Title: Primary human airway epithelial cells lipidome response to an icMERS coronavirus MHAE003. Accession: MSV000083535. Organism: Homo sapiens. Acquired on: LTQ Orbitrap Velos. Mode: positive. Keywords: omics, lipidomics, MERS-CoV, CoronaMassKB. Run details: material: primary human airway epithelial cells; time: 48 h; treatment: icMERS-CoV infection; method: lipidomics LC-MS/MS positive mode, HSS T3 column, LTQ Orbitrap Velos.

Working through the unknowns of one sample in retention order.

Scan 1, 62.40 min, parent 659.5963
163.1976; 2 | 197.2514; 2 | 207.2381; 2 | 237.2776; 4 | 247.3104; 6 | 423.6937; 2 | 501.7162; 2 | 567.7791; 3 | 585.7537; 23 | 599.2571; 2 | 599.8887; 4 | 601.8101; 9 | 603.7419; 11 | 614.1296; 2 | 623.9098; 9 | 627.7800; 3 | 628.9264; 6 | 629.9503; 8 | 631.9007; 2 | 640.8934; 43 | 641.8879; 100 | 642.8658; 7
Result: The ion is C43H79O4+. A better scan would help confirm this.

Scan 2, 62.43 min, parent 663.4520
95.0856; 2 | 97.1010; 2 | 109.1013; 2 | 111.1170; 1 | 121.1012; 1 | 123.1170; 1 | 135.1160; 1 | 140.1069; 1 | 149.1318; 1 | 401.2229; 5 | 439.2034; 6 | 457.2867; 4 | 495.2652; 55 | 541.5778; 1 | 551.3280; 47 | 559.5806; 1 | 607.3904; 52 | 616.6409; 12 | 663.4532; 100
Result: [M+H]+ of C42H63O4P, probably Tris(2,4-di-tert-butylphenyl)phosphate, CC(C)(C)c1ccc(OP(=O)(Oc2ccc(C(C)(C)C)cc2C(C)(C)C)Oc2ccc(C(C)(C)C)cc2C(C)(C)C)c(C(C)(C)C)c1. Likely class: Organic phosphoric acids and derivatives.
Ranked candidates for C42H63O4P [M+H]+: Tris(2,4-di-tert-butylphenyl)phosphate, CC(C)(C)c1ccc(OP(=O)(Oc2ccc(C(C)(C)C)cc2C(C)(C)C)Oc2ccc(C(C)(C)C)cc2C(C)(C)C)c(C(C)(C)C)c1 0.78 | tris(3,5-ditert-butylphenyl) phosphate, CC(C)(C)c1cc(OP(=O)(Oc2cc(C(C)(C)C)cc(C(C)(C)C)c2)Oc2cc(C(C)(C)C)cc(C(C)(C)C)c2)cc(C(C)(C)C)c1 0.04 | none of these 0.18
Annotated peaks: 95.0856 = C7H11+ | 401.2229 = C24H34O3P+ | 439.2034 = C26H32O4P+ | 457.2867 = C28H42O3P+ | 495.2652 = C30H40O4P+ (loss of C12H24) | 551.3280 = C34H48O4P+ (loss of C8H16) | 607.3904 = C38H56O4P+ (loss of C4H8) | 663.4532 = C42H64O4P+ (precursor)

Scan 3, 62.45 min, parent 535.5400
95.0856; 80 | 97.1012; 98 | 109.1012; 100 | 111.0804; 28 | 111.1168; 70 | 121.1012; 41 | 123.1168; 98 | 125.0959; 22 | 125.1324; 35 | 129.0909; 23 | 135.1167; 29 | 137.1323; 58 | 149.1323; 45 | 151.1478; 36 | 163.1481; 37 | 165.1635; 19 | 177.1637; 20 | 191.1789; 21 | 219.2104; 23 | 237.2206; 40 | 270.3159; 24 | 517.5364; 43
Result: By mass alone: 165.1635 C12H21+, 163.1481 C12H19+, 151.1478 C11H19+, 149.1323 C11H17+, 137.1323 C10H17+, 135.1167 C10H15+, 125.1324 C9H17+, 123.1168 C9H15+, 121.1012 C9H13+, 111.1168 C8H15+, 109.1012 C8H13+, 97.1012 C7H13+, 95.0856 C7H11+. Candidate ion formulas, none certain: C36H71O2+ (score 0.41, explains 96%).

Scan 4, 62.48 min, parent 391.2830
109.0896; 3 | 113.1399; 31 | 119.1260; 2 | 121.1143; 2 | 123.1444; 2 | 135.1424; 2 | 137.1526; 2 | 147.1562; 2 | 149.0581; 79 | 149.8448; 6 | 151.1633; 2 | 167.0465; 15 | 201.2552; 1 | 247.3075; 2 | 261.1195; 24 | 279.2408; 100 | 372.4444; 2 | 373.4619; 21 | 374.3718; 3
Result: Tentative composition C24H39O4+. A better scan would help confirm this. Some main peaks are unassigned, so the spectrum may be mixed.

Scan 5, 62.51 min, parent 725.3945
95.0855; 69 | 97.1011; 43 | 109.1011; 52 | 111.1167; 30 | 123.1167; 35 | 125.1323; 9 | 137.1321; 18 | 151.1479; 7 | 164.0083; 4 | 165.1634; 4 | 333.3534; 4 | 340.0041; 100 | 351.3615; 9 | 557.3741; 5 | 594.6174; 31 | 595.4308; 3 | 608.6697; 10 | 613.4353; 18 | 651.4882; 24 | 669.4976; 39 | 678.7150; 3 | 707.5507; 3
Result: By mass alone: 151.1479 C11H19+, 137.1321 C10H17+, 125.1323 C9H17+, 123.1167 C9H15+, 111.1167 C8H15+, 109.1011 C8H13+, 97.1011 C7H13+, 95.0855 C7H11+.

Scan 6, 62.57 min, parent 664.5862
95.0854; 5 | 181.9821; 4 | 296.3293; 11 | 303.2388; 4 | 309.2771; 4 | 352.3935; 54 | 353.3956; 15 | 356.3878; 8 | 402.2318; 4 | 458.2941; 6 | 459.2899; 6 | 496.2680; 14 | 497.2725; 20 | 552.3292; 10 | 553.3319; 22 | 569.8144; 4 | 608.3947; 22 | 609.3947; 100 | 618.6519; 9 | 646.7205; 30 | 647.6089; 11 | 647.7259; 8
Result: Tentative composition C41H78NO5+. A better scan would help confirm this.

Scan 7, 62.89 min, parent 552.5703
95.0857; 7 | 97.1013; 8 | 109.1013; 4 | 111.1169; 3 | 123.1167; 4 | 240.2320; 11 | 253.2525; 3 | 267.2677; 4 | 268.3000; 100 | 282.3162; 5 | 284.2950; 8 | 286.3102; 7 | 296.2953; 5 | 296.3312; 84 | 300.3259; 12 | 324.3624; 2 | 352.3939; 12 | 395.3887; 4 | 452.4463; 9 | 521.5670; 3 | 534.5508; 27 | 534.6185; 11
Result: Ion C36H74NO2+, likely [M+H]+ of C36H73NO2; structure open.
Annotated peaks: 95.0857 = C7H11+ | 97.1013 = C7H13+ | 109.1013 = C8H13+ | 240.2320 = C15H30NO+ | 267.2677 = C18H35O+ | 268.3000 = C18H38N+ | 282.3162 = C19H40N+ | 284.2950 = C18H38NO+ | 286.3102 = C18H40NO+ | 296.2953 = C19H38NO+ | 296.3312 = C20H42N+ | 300.3259 = C19H42NO+ | 352.3939 = C24H50N+ | 452.4463 = C29H58NO2+ (loss of C7H16)

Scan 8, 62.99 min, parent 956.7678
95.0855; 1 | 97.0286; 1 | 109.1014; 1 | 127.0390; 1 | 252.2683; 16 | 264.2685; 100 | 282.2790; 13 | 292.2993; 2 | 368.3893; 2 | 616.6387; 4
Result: Tentative composition C62H102NO6+. A better scan would help confirm this.
Annotated peaks: 252.2683 = C17H34N+ | 264.2685 = C18H34N+ | 282.2790 = C18H36NO+

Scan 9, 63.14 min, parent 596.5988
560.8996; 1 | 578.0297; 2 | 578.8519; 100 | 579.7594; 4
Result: The ion is C38H78NO3+. A better scan would help confirm this.

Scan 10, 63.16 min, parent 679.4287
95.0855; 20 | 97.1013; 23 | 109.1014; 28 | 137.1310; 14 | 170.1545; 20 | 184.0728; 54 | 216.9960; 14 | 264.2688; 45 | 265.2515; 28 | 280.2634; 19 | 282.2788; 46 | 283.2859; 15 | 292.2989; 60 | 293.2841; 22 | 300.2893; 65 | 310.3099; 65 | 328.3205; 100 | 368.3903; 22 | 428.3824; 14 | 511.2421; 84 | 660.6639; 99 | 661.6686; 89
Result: By mass alone: 109.1014 C8H13+, 97.1013 C7H13+, 95.0855 C7H11+.

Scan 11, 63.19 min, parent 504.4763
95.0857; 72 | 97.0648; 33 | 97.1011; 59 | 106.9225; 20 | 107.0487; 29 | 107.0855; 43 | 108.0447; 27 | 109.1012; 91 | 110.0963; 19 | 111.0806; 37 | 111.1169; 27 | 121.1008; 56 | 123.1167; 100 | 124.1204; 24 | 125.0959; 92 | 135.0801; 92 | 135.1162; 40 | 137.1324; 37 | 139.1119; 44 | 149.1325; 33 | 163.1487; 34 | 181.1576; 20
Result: Tentative composition C33H62NO2+.
Annotated peaks: 95.0857 = C7H11+ | 97.0648 = C6H9O+ | 97.1011 = C7H13+ | 107.0487 = C7H7O+ | 107.0855 = C8H11+ | 108.0447 = C6H6NO+ | 109.1012 = C8H13+ | 110.0963 = C7H12N+ | 111.0806 = C7H11O+ | 111.1169 = C8H15+ | 121.1008 = C9H13+ | 123.1167 = C9H15+ | 125.0959 = C8H13O+ | 135.0801 = C9H11O+ | 135.1162 = C10H15+ | 137.1324 = C10H17+ | 139.1119 = C9H15O+ | 149.1325 = C11H17+ | 163.1487 = C12H19+ | 181.1576 = C12H21O+

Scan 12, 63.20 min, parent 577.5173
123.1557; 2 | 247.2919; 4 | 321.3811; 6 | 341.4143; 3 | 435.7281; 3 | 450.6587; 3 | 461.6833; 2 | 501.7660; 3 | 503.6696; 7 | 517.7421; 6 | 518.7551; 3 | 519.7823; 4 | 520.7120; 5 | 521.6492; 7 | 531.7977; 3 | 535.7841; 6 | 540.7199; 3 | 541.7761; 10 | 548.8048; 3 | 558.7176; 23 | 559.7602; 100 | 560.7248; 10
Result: The ion is C37H69O4+. A better scan would help confirm this.

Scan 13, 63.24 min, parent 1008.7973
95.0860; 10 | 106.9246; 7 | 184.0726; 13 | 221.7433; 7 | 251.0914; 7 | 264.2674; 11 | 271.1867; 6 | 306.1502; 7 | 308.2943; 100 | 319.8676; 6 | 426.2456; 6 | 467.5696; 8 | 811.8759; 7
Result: Tentative composition C59H111NO9P+.
Ranked candidates for C59H110NO9P [M+H]+: CCCCCCCCC=CCCCCCCCC(=O)NCCOP(=O)(O)OCC(COC(=O)CCCCCCCC=CCCCCCCCC)OC(=O)CCCCCCCC=CCCCCCCCC 0.12 | CCCCCCC=CC=CCCCCCCCC(=O)OC(COC(=O)CCCCCCCCCCCCCCCCC)COP(=O)(O)OCCNC(=O)CCCCCCCC=CCCCCCCCC 0.05 | CCCCCCC=CC=CCCCCCCCC(=O)OCC(COP(=O)(O)OCCNC(=O)CCCCCCCC=CCCCCCCCC)OC(=O)CCCCCCCCCCCCCCCCC 0.05 | CCCCCCC=CC=CCCCCCCCC(=O)OC(COC(=O)CCCCCCCCCCCCCCCCC)COP(=O)(O)OCCNC(=O)CCCCCCCCCC=CCCCCCC 0.03 | none of these 0.75
Annotated peaks: 95.0860 = C7H11+ | 184.0726 = C5H15NO4P+ | 251.0914 = C13H15O5+ | 264.2674 = C18H34N+ | 306.1502 = C20H20NO2+ | 308.2943 = C20H38NO+

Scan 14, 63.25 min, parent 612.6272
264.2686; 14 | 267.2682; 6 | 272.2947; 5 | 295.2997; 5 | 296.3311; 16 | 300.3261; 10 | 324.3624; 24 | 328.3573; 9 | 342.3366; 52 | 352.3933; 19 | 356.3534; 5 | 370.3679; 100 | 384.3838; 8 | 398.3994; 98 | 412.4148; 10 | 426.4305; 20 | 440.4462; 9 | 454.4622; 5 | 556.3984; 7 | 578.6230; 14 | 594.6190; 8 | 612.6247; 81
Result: Tentative composition C39H82NO3+.
Annotated peaks: 264.2686 = C18H34N+ | 267.2682 = C18H35O+ | 272.2947 = C17H38NO+ | 295.2997 = C20H39O+ | 296.3311 = C20H42N+ | 300.3261 = C19H42NO+ | 324.3624 = C22H46N+ | 328.3573 = C21H46NO+ | 342.3366 = C21H44NO2+ | 352.3933 = C24H50N+ | 356.3534 = C22H46NO2+ | 370.3679 = C23H48NO2+ | 384.3838 = C24H50NO2+ | 398.3994 = C25H52NO2+ | 412.4148 = C26H54NO2+ | 426.4305 = C27H56NO2+ (loss of C12H26O) | 440.4462 = C28H58NO2+ (loss of C11H24O) | 454.4622 = C29H60NO2+ (loss of C10H22O) | 594.6190 = C39H80NO2+ (loss of H2O) | 612.6247 = C39H82NO3+ (precursor)

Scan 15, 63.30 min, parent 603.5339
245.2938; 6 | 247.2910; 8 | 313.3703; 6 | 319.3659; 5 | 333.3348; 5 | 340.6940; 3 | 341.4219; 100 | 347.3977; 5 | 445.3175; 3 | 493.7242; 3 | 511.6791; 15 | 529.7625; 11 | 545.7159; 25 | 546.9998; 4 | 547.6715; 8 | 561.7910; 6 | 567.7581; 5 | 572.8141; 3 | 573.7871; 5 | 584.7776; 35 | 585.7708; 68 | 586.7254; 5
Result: Tentative composition C39H71O4+.

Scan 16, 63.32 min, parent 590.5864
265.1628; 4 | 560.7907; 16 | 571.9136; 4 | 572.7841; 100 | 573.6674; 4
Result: The ion is C39H76NO2+. A better scan would help confirm this. Some main peaks are unassigned, so the spectrum may be mixed.

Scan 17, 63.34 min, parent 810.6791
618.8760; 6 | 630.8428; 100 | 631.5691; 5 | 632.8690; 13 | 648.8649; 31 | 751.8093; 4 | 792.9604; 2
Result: The ion is C48H92NO8+. A better scan would help confirm this. Some main peaks are unassigned, so the spectrum may be mixed.

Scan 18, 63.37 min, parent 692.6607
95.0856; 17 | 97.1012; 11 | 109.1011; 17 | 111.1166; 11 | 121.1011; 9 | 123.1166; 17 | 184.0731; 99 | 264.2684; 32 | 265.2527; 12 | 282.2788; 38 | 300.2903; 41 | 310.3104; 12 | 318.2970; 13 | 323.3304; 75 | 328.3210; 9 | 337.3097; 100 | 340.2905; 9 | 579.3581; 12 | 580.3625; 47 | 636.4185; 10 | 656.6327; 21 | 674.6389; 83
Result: Reads as inorganic or metal-containing ion. A better scan would help confirm this.

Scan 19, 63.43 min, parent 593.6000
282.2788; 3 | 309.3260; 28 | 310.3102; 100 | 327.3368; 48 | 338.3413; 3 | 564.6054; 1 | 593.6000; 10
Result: Likely CCCCCCCCCCCCCCCCCC(=O)NCCNC(=O)CCCCCCCCCCCCCCCCC or a close isomer (C38H76N2O2, [M+H]+). Likely class: Fatty Acyls.
Ranked candidates for C38H76N2O2 [M+H]+: CCCCCCCCCCCCCCCCCC(=O)NCCNC(=O)CCCCCCCCCCCCCCCCC 0.75 | none of these 0.25
Annotated peaks: 309.3260 = C20H41N2+ | 310.3102 = C20H40NO+ | 327.3368 = C20H43N2O+ | 593.6000 = C38H77N2O2+ (precursor)

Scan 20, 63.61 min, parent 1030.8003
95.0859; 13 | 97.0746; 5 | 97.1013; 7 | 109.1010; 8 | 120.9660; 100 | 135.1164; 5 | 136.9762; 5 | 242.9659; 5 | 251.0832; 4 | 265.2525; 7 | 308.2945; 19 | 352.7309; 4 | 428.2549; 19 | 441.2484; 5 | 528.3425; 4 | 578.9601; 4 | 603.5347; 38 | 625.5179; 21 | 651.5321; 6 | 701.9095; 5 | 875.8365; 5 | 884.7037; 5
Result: By mass alone: 135.1164 C10H15+, 109.1010 C8H13+, 97.1013 C7H13+, 95.0859 C7H11+.

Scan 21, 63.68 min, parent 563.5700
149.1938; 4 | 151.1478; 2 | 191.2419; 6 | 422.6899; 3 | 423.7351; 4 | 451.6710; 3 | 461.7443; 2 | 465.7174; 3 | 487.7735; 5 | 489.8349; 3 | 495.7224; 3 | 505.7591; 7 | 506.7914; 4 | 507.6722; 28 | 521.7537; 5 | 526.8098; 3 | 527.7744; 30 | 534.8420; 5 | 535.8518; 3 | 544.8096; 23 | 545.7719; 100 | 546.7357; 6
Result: The ion is C38H75O2+. A better scan would help confirm this.

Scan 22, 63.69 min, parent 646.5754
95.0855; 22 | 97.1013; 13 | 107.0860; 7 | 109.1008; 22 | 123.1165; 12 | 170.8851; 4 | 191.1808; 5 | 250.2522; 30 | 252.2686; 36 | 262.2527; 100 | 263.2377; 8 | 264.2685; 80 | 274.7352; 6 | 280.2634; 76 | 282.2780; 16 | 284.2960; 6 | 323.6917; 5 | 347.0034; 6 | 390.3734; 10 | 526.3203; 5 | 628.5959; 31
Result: Reads as inorganic or metal-containing ion. A better scan would help confirm this.
